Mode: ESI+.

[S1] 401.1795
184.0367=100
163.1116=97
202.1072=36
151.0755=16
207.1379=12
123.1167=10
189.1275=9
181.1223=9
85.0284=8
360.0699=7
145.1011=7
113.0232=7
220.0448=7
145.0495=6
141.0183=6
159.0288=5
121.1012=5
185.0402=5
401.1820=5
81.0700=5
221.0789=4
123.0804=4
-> Small ions: 163.1116 C11H15O+, 159.0288 C6H7O5+, 151.0755 C9H11O2+, 145.1011 C11H13+, 145.0495 C6H9O4+, 141.0183 C6H5O4+, 123.1167 C9H15+, 121.1012 C9H13+, 113.0232 C5H5O3+, 85.0284 C4H5O2+. Candidate ion formulas, none certain: C18H26N4NaO5+ (score 0.14, explains 96%). RT = 2.1 min

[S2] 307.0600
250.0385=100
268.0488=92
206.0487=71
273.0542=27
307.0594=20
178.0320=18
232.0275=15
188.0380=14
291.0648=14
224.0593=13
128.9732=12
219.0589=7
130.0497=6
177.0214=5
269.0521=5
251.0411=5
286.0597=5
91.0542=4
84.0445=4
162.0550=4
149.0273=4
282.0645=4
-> Reads as calcium adduct ion (CaC12H15N2O5+). RT = 2.1 min

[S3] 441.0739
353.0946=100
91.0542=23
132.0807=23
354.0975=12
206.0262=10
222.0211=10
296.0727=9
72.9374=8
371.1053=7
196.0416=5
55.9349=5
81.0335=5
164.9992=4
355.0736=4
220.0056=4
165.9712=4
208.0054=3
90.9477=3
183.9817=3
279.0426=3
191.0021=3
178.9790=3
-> Small ions: 132.0807 C9H10N+, 91.0542 C7H7+. RT = 2.1 min

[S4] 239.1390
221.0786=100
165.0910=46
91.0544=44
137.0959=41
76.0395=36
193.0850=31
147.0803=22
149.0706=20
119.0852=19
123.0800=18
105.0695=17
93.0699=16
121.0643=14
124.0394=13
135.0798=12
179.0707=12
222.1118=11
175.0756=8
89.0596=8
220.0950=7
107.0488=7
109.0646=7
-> Ion formula probably C12H19N2O3+. This spectrum alone may not be enough to confirm it. RT = 2.1 min.
Peak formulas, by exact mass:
  76.0395 = C2H6NO2+ (C10H13NO lost)
  91.0544 = C7H7+ (C5H12N2O3 lost)
  93.0699 = C7H9+ (C5H10N2O3 lost)
  105.0695 = C8H9+ (C4H10N2O3 lost)
  107.0488 = C7H7O+ (C5H12N2O2 lost)
  109.0646 = C7H9O+ (C5H10N2O2 lost)
  119.0852 = C9H11+ (C3H8N2O3 lost)
  121.0643 = C8H9O+ (C4H10N2O2 lost)
  123.0800 = C8H11O+ (C4H8N2O2 lost)
  124.0394 = C6H6NO2+ (C6H13NO lost)
  135.0798 = C9H11O+ (C3H8N2O2 lost)
  137.0959 = C9H13O+ (C3H6N2O2 lost)
  147.0803 = C10H11O+ (C2H8N2O2 lost)
  149.0706 = C8H9N2O+ (C4H10O2 lost)
  165.0910 = C10H13O2+ (C2H6N2O lost)
  175.0756 = C11H11O2+ (CH8N2O lost)
  179.0707 = C10H11O3+ (C2H8N2 lost)
  193.0850 = C11H13O3+ (CH6N2 lost)
  222.1118 = C12H16NO3+ (NH3 lost)
Possible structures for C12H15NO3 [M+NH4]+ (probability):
  Carbofuran, CNC(=O)Oc1cccc2c1OC(C)(C)C2: 0.23
  something else: 0.77

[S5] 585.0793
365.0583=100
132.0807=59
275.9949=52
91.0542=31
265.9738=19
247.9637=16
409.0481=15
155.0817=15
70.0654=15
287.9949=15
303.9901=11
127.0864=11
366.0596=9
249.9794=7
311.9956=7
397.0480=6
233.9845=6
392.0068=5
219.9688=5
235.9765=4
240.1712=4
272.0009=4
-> Mass differences fit C6H8O6 to 409.0481. Small ions: 155.0817 C7H11N2O2+, 132.0807 C9H10N+, 127.0864 C6H11N2O+, 91.0542 C7H7+, 70.0654 C4H8N+. RT = 2.1 min

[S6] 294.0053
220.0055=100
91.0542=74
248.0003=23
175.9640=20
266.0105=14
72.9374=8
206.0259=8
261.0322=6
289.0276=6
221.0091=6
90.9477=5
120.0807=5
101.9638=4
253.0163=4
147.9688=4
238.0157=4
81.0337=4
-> Mass differences fit CO to 266.0105, CH2O2 to 248.0003, C2H2O3 to 220.0055. Small ions: 91.0542 C7H7+. RT = 2.1 min

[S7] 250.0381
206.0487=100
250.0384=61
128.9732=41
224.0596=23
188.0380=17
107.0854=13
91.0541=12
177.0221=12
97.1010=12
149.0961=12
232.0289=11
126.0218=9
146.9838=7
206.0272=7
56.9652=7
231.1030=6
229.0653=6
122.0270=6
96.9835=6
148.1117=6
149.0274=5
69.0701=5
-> Reads as calcium adduct ion (CaC10H12NO4+). RT = 2.2 min

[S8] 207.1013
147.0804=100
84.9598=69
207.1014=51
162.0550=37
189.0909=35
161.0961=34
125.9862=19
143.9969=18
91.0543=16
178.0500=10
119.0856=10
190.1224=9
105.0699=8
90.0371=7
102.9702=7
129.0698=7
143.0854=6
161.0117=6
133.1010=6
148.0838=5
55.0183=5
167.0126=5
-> Ion formula probably C12H15O3+. RT = 2.2 min.
Peak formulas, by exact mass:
  55.0183 = C3H3O+ (C9H12O2 lost)
  91.0543 = C7H7+ (C5H8O3 lost)
  105.0699 = C8H9+ (C4H6O3 lost)
  119.0856 = C9H11+ (C3H4O3 lost)
  129.0698 = C10H9+ (C2H6O3 lost)
  133.1010 = C10H13+ (C2H2O3 lost)
  143.0854 = C11H11+ (CH2O2 + H2O lost)
  147.0804 = C10H11O+ (C2H4O2 lost)
  161.0961 = C11H13O+ (CH2O2 lost)
  189.0909 = C12H13O2+ (H2O lost)
  207.1014 = C12H15O3+ (precursor)
Possible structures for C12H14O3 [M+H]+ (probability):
  CC(=O)C=CC=CC=CC1CCC(=O)O1 (in silico): 0.08
  1,3a,4,6,7,8a,9,9a-octahydroazuleno[6,7-b]furan-2,8-dione, O=C1CC2CC3C(=O)CCC3=CCC2O1: 0.07
  3a,4,5,6,9,10-hexahydro-1H-benzo[d][1]benzofuran-2,8-dione, O=C1C=C2CCCC3OC(=O)CC23CC1: 0.03
  something else: 0.82

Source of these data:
Source: Mus musculus
Mass spectrometer: Q Exactive
Strain: C57BL/6N
Treatment: control (no sleep deprivation)
Material: serum
Extract: methanol-water (4:1)
Health: healthy
Method: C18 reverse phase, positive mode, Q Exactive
Title: ONR Primary - plasma
Tags: sleep, GNPS, plasma, metabolomics
MassIVE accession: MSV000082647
